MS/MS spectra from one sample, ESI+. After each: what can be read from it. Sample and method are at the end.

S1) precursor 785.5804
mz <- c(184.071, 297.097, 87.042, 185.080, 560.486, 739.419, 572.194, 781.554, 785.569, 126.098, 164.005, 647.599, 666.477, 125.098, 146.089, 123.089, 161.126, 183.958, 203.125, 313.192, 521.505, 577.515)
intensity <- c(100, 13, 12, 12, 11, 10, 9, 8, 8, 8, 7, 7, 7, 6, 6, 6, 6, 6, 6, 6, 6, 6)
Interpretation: Best ion formula, uncertain: C43H82N2O8P+. RT 12.7 min.
Fragment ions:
- m/z 185.080 C9H13O4+
- m/z 785.569 C43H82N2O8P+ (precursor)

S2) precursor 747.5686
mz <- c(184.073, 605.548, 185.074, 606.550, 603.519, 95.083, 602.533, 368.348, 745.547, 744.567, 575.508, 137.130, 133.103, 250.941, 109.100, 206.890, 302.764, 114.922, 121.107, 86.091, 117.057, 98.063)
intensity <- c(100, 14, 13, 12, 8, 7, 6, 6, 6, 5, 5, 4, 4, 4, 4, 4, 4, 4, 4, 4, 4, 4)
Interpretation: Best ion formula, uncertain: C40H80N2O8P+. Estimated probability 0.74. RT 8.1 min.
Fragment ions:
- m/z 368.348 C23H46NO2+

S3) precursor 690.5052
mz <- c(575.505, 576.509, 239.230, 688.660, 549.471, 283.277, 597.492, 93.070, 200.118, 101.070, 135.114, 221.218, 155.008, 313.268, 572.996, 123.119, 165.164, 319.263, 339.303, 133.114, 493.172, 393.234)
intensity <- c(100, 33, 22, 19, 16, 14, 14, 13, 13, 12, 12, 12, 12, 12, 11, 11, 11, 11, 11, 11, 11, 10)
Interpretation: Best ion formula, uncertain: C37H73NO8P+. RT 11.8 min.

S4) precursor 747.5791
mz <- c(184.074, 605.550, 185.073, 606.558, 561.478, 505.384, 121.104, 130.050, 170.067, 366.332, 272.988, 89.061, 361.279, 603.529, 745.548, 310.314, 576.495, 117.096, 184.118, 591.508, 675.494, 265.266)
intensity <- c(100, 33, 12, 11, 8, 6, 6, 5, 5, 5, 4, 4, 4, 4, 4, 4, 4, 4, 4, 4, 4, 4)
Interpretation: Precursor loses C2H8NO4P to 606.558. By mass alone: 130.050 C5H8NO3+. No confident formula. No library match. RT 9.5 min.

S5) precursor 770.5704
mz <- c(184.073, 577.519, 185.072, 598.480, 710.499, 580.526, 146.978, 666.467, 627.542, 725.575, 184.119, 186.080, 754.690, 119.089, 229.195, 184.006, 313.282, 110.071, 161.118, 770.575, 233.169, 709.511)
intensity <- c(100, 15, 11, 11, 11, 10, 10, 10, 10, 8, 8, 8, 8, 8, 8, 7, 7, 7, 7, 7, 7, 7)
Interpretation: Likely formula C43H80NO8P ([M+H]+, ion C43H81NO8P+). Class: Glycerophospholipids. Estimated probability 0.88. RT 9.9 min.
Fragment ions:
- m/z 229.195 C17H25+
- m/z 577.519 C37H69O4+
- m/z 580.526 C36H70NO4+
- m/z 598.480 C31H69NO7P+
- m/z 709.511 C41H74O7P+
- m/z 770.575 C43H81NO8P+ (precursor)

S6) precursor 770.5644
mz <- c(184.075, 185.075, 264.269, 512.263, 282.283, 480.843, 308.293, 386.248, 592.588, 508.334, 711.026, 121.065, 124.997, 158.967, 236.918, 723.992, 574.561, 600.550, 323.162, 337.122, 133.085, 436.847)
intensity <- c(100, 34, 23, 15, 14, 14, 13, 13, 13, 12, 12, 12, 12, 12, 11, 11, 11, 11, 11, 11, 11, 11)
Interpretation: Best ion formula, uncertain: C43H81NO8P+. Estimated probability 0.57. RT 7.2 min.
Fragment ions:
- m/z 121.065 C8H9O+
- m/z 264.269 C18H34N+
- m/z 308.293 C20H38NO+
- m/z 386.248 C27H32NO+
- m/z 508.334 C25H51NO7P+

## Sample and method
Organism listed for the study: Homo sapiens
Mass spectrometer: maXis
Preparation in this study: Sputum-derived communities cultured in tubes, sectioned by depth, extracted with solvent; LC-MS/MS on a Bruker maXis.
This injection: material: sputum culture section; treatment: untreated
Title: 3D WinCF Tubes
